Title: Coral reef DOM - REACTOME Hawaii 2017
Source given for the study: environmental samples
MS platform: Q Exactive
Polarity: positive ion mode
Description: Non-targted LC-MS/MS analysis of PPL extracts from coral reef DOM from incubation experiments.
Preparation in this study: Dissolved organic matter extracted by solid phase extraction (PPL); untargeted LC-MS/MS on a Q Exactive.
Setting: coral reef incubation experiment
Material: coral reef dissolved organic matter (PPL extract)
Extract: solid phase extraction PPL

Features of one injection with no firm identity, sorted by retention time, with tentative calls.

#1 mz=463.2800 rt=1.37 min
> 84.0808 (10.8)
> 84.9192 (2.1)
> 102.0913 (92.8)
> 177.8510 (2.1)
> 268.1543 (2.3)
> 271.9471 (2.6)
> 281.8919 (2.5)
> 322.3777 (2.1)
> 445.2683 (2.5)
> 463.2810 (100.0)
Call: Small ions: 102.0913 C5H12NO+, 84.0808 C5H10N+.

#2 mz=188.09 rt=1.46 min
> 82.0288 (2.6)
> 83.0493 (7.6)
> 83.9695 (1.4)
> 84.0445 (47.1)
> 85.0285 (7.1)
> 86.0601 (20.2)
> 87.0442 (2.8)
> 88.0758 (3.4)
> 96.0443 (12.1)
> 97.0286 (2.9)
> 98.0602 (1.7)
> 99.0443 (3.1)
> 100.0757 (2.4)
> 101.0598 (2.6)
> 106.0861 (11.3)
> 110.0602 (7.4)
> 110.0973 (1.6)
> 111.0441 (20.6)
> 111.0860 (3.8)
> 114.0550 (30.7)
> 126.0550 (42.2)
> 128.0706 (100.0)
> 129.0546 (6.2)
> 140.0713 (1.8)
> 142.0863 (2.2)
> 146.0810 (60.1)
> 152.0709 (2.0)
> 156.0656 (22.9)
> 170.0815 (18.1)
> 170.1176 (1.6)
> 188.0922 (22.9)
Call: Small ions: 156.0656 C7H10NO3+, 146.0810 C6H12NO3+, 129.0546 C6H9O3+, 126.0550 C6H8NO2+, 114.0550 C5H8NO2+, 111.0441 C6H7O2+, 110.0602 C6H8NO+, 106.0861 C4H12NO2+, 86.0601 C4H8NO+, 85.0285 C4H5O2+, 84.0445 C4H6NO+, 83.0493 C5H7O+. Often a marker: 84.0445 (glutamate or glutamine fragment); isomers are possible.

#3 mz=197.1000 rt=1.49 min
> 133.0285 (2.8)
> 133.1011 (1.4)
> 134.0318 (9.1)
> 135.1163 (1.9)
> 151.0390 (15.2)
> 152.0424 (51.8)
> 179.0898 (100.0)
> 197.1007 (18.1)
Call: Composition C10H14NO3+; not identified further. What was isolated is the M+1 isotope of that ion.

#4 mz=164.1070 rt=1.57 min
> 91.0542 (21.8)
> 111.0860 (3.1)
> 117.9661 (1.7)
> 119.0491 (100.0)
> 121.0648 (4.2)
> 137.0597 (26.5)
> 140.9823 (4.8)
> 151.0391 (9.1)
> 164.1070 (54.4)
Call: Small ions: 91.0542 C7H7+. Often a marker: 91.0542 (benzyl or tropylium); isomers are possible.

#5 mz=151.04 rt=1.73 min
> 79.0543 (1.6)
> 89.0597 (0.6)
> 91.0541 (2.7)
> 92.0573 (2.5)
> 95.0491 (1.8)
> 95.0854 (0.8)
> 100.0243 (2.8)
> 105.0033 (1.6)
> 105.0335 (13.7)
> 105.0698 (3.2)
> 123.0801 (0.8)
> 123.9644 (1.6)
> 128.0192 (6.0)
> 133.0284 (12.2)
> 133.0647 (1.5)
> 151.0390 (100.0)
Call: Small ions: 91.0541 C7H7+, 79.0543 C6H7+. Often a marker: 91.0541 (benzyl or tropylium); isomers are possible.

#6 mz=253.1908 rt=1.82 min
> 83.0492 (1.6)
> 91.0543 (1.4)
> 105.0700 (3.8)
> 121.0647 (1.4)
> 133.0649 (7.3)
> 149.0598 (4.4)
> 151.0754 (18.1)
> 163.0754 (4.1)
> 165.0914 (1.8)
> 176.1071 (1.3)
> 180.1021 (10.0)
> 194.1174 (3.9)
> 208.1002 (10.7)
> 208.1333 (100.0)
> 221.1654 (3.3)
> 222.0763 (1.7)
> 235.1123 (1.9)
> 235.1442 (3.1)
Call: No annotation.

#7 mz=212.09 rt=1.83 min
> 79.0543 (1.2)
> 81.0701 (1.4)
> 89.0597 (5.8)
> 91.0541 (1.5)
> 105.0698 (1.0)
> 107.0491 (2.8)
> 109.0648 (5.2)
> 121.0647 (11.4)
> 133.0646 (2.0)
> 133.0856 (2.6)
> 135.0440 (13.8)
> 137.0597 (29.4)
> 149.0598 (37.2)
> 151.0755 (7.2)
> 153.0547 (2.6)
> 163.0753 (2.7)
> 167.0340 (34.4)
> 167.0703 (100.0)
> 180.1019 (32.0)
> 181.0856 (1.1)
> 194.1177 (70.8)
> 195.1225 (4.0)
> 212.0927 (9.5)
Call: Small ions: 109.0648 C7H9O+, 89.0597 C4H9O2+.

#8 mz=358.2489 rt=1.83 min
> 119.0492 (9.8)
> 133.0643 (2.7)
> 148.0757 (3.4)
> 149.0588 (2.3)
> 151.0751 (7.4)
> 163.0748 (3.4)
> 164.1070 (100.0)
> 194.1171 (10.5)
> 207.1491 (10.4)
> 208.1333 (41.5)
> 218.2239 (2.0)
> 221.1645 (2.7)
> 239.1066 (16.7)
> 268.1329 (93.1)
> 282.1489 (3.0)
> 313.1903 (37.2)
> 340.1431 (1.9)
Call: Small ions: 164.1070 C10H14NO+.

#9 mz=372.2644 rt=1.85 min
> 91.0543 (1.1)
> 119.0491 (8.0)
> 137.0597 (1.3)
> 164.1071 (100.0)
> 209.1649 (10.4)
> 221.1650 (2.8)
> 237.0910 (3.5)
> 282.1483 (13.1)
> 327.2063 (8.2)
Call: Small ions: 164.1071 C10H14NO+.

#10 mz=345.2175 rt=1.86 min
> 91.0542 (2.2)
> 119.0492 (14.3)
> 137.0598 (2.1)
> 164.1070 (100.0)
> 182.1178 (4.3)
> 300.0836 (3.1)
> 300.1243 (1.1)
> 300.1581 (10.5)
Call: Small ions: 164.1070 C10H14NO+.

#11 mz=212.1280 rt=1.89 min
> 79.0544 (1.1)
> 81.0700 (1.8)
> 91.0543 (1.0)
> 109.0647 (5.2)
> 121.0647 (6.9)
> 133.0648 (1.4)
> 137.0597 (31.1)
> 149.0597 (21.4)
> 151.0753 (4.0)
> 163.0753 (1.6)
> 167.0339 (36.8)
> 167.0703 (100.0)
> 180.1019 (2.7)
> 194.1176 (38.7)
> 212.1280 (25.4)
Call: No annotation.

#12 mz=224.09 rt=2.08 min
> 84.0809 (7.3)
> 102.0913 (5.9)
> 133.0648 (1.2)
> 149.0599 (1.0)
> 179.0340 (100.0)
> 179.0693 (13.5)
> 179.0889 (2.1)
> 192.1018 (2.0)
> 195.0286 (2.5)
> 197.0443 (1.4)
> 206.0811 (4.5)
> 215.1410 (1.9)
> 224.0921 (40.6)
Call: Small ions: 102.0913 C5H12NO+, 84.0809 C5H10N+.

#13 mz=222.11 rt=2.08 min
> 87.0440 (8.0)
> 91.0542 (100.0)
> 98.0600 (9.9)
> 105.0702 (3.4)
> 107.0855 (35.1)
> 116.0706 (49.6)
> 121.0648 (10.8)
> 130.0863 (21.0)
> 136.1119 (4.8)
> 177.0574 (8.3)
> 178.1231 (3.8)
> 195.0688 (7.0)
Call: Small ions: 130.0863 C6H12NO2+, 116.0706 C5H10NO2+, 107.0855 C8H11+, 98.0600 C5H8NO+, 87.0440 C4H7O2+.

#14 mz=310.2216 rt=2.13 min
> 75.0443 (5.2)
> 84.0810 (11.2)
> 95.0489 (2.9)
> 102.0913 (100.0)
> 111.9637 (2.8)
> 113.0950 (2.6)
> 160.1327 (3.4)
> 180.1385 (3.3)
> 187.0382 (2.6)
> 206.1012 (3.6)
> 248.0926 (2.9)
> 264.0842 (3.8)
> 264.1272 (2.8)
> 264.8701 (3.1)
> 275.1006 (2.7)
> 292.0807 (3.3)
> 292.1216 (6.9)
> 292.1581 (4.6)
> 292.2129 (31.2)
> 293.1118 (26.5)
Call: Small ions: 84.0810 C5H10N+, 75.0443 C3H7O2+.

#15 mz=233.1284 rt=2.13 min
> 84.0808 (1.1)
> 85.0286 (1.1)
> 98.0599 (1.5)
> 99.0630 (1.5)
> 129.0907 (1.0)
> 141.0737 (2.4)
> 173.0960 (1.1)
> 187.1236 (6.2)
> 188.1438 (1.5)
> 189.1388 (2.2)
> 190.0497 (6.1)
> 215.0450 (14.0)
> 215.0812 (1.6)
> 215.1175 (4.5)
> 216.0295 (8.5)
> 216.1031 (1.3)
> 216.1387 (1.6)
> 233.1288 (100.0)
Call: Small ions: 85.0286 C4H5O2+, 84.0808 C5H10N+.

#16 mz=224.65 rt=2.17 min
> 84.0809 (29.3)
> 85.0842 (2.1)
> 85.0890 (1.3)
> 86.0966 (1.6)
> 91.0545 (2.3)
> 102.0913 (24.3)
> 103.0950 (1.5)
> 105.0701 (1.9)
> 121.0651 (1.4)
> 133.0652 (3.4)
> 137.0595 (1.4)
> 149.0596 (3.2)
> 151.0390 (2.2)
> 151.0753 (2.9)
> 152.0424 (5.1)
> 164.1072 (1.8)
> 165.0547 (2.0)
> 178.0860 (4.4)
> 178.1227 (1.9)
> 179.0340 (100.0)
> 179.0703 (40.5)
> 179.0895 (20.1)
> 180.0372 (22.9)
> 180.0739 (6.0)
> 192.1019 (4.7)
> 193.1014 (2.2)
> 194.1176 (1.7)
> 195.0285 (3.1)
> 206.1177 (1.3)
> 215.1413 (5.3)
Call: No annotation.
